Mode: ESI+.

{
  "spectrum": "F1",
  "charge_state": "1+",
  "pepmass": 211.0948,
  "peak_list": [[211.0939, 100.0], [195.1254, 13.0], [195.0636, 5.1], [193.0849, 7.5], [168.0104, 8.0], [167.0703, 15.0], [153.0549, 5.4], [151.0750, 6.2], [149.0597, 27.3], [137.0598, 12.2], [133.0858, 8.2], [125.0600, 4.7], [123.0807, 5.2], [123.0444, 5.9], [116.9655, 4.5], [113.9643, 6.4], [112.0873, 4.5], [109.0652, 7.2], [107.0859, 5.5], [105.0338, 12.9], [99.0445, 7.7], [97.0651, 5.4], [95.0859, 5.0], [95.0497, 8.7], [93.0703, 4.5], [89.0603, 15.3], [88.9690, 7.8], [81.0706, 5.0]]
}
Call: Ion formula probably C9H16NaO4+. This scan alone may not settle the call. Retention 37 s.

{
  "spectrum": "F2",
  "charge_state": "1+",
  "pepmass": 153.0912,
  "peak_list": [[153.0910, 8.6, "precursor"], [137.0960, 2.9], [137.0598, 3.1], [137.0233, 10.6], [135.0805, 3.5], [131.9743, 13.8], [130.9820, 9.0], [127.0755, 3.6], [125.0598, 8.2, "C7H9O2+ (C2H4 lost)"], [113.9639, 32.2], [111.0807, 19.4, "C7H11O+ (C2H2O lost)"], [111.0444, 11.8, "C6H7O2+ (C3H6 lost)"], [109.1015, 3.7], [109.0651, 15.9, "C7H9O+ (C2H4O lost)"], [107.0859, 4.6, "C8H11+ (CH2O2 lost)"], [107.0495, 9.5, "C7H7O+ (C2H6O lost)"], [99.0444, 9.3, "C5H7O2+ (C4H6 lost)"], [97.0652, 13.4, "C6H9O+ (C3H4O lost)"], [96.0529, 5.5], [95.0859, 6.1, "C7H11+ (C2H2O2 lost)"], [95.0496, 100.0, "C6H7O+ (C3H6O lost)"], [93.0704, 8.3, "C7H9+ (C2H4O2 lost)"], [91.0547, 3.0], [90.9482, 6.1], [85.0653, 3.3], [83.0497, 4.7, "C5H7O+ (C4H6O lost)"], [81.0705, 7.5, "C6H9+ (C3H4O2 lost)"], [79.0548, 7.2, "C6H7+ (C3H6O2 lost)"]]
}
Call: C9H13O2+; most likely C9H12O2 as [M+H]+. No structure assigned. Confidence 0.70. Retention 38 s.

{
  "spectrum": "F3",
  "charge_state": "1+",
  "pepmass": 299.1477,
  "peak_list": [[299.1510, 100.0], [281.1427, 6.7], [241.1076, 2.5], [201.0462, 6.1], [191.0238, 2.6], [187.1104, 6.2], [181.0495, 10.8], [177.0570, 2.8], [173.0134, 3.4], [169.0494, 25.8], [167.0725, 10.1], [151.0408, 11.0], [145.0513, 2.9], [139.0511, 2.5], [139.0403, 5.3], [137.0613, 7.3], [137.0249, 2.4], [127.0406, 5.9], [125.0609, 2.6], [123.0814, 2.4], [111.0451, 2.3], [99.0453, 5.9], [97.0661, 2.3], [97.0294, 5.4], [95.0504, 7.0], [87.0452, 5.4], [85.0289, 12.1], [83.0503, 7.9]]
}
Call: Low-mass fragments fit 85.0289 C4H5O2+. Retention 38 s.

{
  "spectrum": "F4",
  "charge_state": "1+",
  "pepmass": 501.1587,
  "peak_list": [[501.1579, 100.0, "precursor"], [369.1154, 3.5, "C15H22NaO9+"], [318.0919, 2.4], [317.0840, 20.8, "C11H18NaO9+"], [229.0703, 0.6], [207.0649, 2.9, "C11H11O4+"], [206.0549, 3.9, "C9H11NaO4+•"], [140.0692, 0.7], [127.0385, 0.6]]
}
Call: [M+Na]+ of C20H30O13; a weak lead is COc1cc(OC)c(OC2OC(COC3OCC(O)(CO)C3O)C(O)C(O)C2O)c(OC)c1 or something close to it. Likely class: Organooxygen compounds. Confidence 0.51. Retention 39 s.

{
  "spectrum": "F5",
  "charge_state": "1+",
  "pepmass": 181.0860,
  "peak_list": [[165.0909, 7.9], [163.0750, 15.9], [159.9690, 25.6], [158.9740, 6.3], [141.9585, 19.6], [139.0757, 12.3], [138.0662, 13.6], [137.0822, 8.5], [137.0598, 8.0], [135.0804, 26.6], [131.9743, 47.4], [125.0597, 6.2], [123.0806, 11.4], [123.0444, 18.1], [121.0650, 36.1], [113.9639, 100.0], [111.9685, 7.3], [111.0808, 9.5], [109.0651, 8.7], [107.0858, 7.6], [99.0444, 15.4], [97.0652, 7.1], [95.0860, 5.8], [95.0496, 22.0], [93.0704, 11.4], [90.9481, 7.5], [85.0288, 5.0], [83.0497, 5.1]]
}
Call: Ion formula probably C10H13O3+. Retention 40 s.

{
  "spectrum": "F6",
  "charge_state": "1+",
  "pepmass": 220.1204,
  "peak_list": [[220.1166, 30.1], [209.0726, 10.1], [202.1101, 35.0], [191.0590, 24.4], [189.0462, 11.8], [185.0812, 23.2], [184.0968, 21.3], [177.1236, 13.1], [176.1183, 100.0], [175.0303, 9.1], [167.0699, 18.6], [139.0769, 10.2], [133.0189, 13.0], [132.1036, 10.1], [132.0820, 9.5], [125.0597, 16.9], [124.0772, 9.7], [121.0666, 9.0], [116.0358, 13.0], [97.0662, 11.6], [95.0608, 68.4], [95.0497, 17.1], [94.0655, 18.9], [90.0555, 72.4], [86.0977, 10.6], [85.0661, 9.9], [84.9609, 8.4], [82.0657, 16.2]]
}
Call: Ion formula probably C10H14N5O+. This scan alone may not settle the call. Retention 41 s.

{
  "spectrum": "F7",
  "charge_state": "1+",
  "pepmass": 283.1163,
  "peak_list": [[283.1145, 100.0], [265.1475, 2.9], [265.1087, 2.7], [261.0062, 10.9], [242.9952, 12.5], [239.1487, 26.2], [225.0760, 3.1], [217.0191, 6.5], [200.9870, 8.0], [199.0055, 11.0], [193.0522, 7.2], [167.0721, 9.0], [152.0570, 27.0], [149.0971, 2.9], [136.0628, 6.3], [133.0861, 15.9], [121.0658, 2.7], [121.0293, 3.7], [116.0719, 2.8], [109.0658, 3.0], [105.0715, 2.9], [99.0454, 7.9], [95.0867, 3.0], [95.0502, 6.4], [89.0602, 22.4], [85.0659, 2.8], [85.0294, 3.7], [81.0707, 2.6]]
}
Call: Low-mass fragments fit 133.0861 C6H13O3+, 89.0602 C4H9O2+, 81.0707 C6H9+. Commonly read as 133.0861 (polyethylene glycol unit), 89.0602 (polyethylene glycol unit), though other structures fit. Retention 41 s.

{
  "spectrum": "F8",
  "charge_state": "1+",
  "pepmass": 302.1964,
  "peak_list": [[302.1960, 65.2, "precursor"], [200.1030, 2.9], [151.0390, 8.8, "C8H7O3+"], [128.1071, 4.0], [124.1203, 3.6], [123.1170, 26.5, "C9H15+"], [123.0443, 3.0], [103.0950, 6.2], [102.0917, 100.0, "C5H12NO+"], [84.0814, 3.5], [81.0704, 5.9, "C6H9+"]]
}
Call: [M+H]+ of C15H27NO5, probably CC1(C)CC(OC(=O)CCC(=O)O)CC(C)(C)N1CCO. Confidence 0.71. Retention 43 s.
Structure candidates for C15H27NO5 [M+H]+, most likely first: CC1(C)CC(OC(=O)CCC(=O)O)CC(C)(C)N1CCO (0.71); other (0.29)

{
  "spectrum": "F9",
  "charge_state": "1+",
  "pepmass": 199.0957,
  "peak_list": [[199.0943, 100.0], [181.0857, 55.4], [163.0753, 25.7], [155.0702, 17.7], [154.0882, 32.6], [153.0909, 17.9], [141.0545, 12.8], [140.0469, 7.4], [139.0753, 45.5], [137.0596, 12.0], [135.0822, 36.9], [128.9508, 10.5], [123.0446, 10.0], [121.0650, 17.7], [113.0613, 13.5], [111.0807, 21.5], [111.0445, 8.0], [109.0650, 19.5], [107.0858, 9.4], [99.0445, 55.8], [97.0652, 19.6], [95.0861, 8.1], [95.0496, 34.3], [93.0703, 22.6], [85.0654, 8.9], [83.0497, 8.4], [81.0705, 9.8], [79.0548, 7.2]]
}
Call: Precursor loses H2O to 181.0857, 2 H2O to 163.0753, CH2O2 to 153.0909, C2H4O2 to 139.0753. Low-mass fragments fit 123.0446 C7H7O2+, 121.0650 C8H9O+, 111.0807 C7H11O+, 111.0445 C6H7O2+, 109.0650 C7H9O+, 107.0858 C8H11+, 99.0445 C5H7O2+, 97.0652 C6H9O+, 95.0861 C7H11+, 95.0496 C6H7O+, 93.0703 C7H9+, 85.0654 C5H9O+, 83.0497 C5H7O+, 81.0705 C6H9+, 79.0548 C6H7+. Retention 43 s.

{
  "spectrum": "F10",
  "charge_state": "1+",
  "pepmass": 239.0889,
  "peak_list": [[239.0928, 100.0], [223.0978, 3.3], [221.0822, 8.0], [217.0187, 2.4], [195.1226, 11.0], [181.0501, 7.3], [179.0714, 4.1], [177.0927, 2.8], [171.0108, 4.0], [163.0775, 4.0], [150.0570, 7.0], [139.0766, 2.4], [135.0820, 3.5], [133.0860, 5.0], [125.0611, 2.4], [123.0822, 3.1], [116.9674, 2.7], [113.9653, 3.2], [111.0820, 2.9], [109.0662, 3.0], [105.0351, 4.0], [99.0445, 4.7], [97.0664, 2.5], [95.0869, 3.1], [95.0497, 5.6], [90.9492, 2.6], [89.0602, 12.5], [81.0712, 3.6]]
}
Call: Low-mass fragments fit 133.0860 C6H13O3+, 99.0445 C5H7O2+, 95.0497 C6H7O+, 89.0602 C4H9O2+. Commonly read as 133.0860 (polyethylene glycol unit), 89.0602 (polyethylene glycol unit), though other structures fit. Retention 44 s.

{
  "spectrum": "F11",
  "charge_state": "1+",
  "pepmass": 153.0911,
  "peak_list": [[153.0909, 25.7, "precursor"], [137.0595, 8.1, "C8H9O2+ (CH4 lost)"], [137.0232, 15.3], [135.0806, 8.1], [131.9742, 23.8], [130.9820, 18.9], [125.0599, 15.0, "C7H9O2+ (C2H4 lost)"], [113.9639, 55.4], [111.0807, 51.2, "C7H11O+ (C2H2O lost)"], [111.0444, 30.0, "C6H7O2+ (C3H6 lost)"], [109.1015, 8.4, "C8H13+ (CO2 lost)"], [109.0651, 32.6, "C7H9O+ (C2H4O lost)"], [107.0858, 10.9, "C8H11+ (CH2O2 lost)"], [107.0494, 8.5, "C7H7O+ (C2H6O lost)"], [105.0389, 9.9], [99.0444, 14.9, "C5H7O2+ (C4H6 lost)"], [97.0652, 20.6, "C6H9O+ (C3H4O lost)"], [95.0860, 10.5, "C7H11+ (C2H2O2 lost)"], [95.0496, 100.0, "C6H7O+ (C3H6O lost)"], [93.0703, 21.4, "C7H9+ (C2H4O2 lost)"], [91.0546, 7.5, "C7H7+ (C2H6O2 lost)"], [90.9481, 9.8], [85.0652, 6.9, "C5H9O+ (C4H4O lost)"], [85.0290, 11.5, "C4H5O2+ (C5H8 lost)"], [83.0497, 7.7, "C5H7O+ (C4H6O lost)"], [81.0704, 21.6, "C6H9+ (C3H4O2 lost)"], [81.0341, 13.4, "C5H5O+ (C4H8O lost)"], [79.0547, 12.2, "C6H7+ (C3H6O2 lost)"]]
}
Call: C9H13O2+; most likely C9H12O2 as [M+H]+. No structure assigned. Confidence 0.70. Retention 44 s.

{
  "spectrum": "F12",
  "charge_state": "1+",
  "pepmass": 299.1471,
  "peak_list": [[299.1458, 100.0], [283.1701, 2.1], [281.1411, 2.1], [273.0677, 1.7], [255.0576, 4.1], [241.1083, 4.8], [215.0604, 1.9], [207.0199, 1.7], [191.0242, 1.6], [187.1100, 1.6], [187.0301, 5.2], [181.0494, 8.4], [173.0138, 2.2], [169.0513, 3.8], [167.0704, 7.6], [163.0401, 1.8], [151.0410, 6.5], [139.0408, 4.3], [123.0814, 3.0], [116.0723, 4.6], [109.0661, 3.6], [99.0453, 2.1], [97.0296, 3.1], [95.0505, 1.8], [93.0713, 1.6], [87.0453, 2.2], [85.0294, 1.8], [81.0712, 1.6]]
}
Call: Ion formula probably C13H24NaO6+. This scan alone may not settle the call. Retention 45 s.

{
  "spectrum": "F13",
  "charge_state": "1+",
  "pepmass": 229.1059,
  "peak_list": [[229.1040, 24.9], [219.0540, 2.0], [201.0433, 3.1], [193.0857, 3.5], [185.1289, 2.0], [181.0860, 3.2], [169.0857, 5.4, "C9H13O3+ (C2H4O2 lost)"], [168.0738, 12.5], [167.1065, 6.4, "C10H15O2+ (CH2O3 lost)"], [167.0702, 100.0, "C9H11O3+ (C2H6O2 lost)"], [151.0755, 4.5, "C9H11O2+ (C2H6O3 lost)"], [149.0597, 4.8, "C9H9O2+ (C2H8O3 lost)"], [125.0597, 3.3], [123.0807, 3.4], [123.0443, 2.3], [116.0707, 7.5], [111.0809, 2.2], [109.0651, 3.3], [99.0445, 2.8], [97.0651, 3.6], [95.0859, 3.1], [95.0494, 3.2], [86.0969, 8.9], [85.0654, 4.9, "C5H9O+"], [84.9601, 2.9], [84.0451, 2.6], [81.0705, 3.2], [79.0550, 2.0]]
}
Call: C11H17O5+; most likely C11H16O5 as [M+H]+. No structure assigned. Confidence 0.83. Retention 46 s.

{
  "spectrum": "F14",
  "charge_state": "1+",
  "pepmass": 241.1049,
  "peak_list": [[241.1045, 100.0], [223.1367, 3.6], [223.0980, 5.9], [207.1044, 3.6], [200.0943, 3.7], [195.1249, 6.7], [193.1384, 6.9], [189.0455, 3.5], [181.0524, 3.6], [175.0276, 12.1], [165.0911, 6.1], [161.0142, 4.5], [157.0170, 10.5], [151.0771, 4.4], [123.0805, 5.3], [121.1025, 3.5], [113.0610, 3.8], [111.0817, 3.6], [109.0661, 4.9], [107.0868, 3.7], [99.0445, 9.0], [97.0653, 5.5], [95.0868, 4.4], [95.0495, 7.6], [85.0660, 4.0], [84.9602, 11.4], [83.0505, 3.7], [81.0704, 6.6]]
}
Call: Ion formula probably C10H18NaO5+. Another ion of the same compound would help confirm this. Retention 47 s.

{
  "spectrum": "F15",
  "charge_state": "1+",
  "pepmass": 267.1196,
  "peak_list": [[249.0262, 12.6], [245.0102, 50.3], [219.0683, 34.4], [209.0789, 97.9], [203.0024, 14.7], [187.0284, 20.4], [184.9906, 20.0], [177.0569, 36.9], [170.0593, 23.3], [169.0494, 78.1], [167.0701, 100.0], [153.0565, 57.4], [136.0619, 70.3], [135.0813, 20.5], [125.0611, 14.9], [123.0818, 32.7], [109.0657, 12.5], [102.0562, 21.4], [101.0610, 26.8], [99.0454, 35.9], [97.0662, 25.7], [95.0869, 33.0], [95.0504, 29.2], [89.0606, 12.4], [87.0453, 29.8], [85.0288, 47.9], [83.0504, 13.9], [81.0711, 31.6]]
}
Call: Low-mass fragments fit 136.0619 C5H6N5+, 109.0657 C7H9O+, 85.0288 C4H5O2+. Commonly read as 136.0619 (protonated adenine), though other structures fit. Retention 47 s.

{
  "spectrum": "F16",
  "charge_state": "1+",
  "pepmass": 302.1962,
  "peak_list": [[302.1960, 69.0, "precursor"], [151.0390, 5.9, "C8H7O3+"], [128.1073, 3.2], [124.1203, 2.8], [123.1170, 26.7, "C9H15+"], [123.0443, 2.4], [103.0950, 5.9], [102.0917, 100.0, "C5H12NO+"], [84.0813, 3.4], [81.0705, 5.9, "C6H9+"]]
}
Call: Tentatively CC1(C)CC(OC(=O)CCC(=O)O)CC(C)(C)N1CCO (C15H27NO5, [M+H]+). Confidence 0.66. Retention 48 s.
Structure candidates for C15H27NO5 [M+H]+, most likely first: CC1(C)CC(OC(=O)CCC(=O)O)CC(C)(C)N1CCO (0.66); CC1(C)CC(O)CC(C)(C)N1CCOC(=O)CCC(=O)O (0.05); CCON1C(C)(C)CC(OC(=O)CCC(=O)O)CC1(C)C (0.04); CC(O)N1C(C)(C)CC(OC(=O)CCC(=O)O)CC1(C)C (0.03); other (0.22)

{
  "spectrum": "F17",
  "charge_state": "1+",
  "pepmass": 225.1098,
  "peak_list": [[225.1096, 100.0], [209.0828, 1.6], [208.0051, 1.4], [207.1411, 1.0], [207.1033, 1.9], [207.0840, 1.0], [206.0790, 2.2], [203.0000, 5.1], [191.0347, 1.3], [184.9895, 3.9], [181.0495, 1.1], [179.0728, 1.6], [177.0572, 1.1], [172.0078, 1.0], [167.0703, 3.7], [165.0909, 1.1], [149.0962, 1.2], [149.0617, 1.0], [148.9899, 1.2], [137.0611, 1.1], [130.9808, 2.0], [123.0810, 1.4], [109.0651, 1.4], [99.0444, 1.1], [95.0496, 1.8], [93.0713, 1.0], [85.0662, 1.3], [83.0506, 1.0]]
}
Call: Ion formula probably C10H18NaO4+. This scan alone may not settle the call. Retention 49 s.

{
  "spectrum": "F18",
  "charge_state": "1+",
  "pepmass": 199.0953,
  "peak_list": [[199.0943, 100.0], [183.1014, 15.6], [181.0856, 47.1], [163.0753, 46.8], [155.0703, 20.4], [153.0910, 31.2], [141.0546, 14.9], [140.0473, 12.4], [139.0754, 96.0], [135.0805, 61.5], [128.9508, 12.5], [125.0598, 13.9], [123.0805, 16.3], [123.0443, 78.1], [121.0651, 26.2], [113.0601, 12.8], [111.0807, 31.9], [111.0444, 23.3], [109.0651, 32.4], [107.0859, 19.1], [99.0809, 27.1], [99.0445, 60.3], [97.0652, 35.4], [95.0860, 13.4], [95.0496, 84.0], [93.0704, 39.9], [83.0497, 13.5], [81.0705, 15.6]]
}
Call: Precursor loses H2O to 181.0856, 2 H2O to 163.0753, CH2O2 to 153.0910, C2H4O2 to 139.0754. Low-mass fragments fit 155.0703 C8H11O3+, 141.0546 C7H9O3+, 125.0598 C7H9O2+, 123.0443 C7H7O2+, 121.0651 C8H9O+, 113.0601 C6H9O2+, 111.0807 C7H11O+, 111.0444 C6H7O2+, 109.0651 C7H9O+, 107.0859 C8H11+, 99.0809 C6H11O+, 99.0445 C5H7O2+, 97.0652 C6H9O+, 95.0860 C7H11+, 95.0496 C6H7O+, 93.0704 C7H9+, 83.0497 C5H7O+, 81.0705 C6H9+. Retention 49 s.

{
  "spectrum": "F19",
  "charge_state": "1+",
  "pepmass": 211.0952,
  "peak_list": [[211.0942, 34.0], [193.0855, 5.1, "C11H13O3+ (H2O lost)"], [189.0432, 4.2], [187.0280, 3.7], [181.0859, 5.4, "C10H13O3+ (CH2O lost)"], [168.0739, 11.2], [167.0702, 100.0, "C9H11O3+ (C2H4O lost)"], [165.0550, 3.3], [153.0911, 3.9], [153.0546, 3.7], [151.0748, 3.7], [151.0391, 5.9, "C8H7O3+ (C3H8O lost)"], [150.0630, 2.9], [149.0598, 26.4, "C9H9O2+ (C2H6O2 lost)"], [137.0600, 2.4], [125.0599, 6.8, "C7H9O2+ (C4H6O2 lost)"], [123.0806, 2.7], [123.0446, 4.6, "C7H7O2+ (C4H8O2 lost)"], [121.0651, 3.4], [109.0650, 3.4], [107.0858, 2.6], [105.0338, 10.6, "C7H5O+"], [99.0444, 3.8], [95.0859, 3.2], [95.0496, 4.4, "C6H7O+"], [93.0704, 2.8], [83.0496, 2.4], [81.0704, 3.0]]
}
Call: Ion formula probably C11H15O4+. This scan alone may not settle the call. Confidence 0.81. Retention 49 s.

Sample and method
Listed for the study as a whole: Homo sapiens, environmental samples
Acquired on: Orbitrap (Q-Exactive)
Study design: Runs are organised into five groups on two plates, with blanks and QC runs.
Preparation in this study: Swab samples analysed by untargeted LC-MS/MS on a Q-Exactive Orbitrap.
Sample: material: swab
Repository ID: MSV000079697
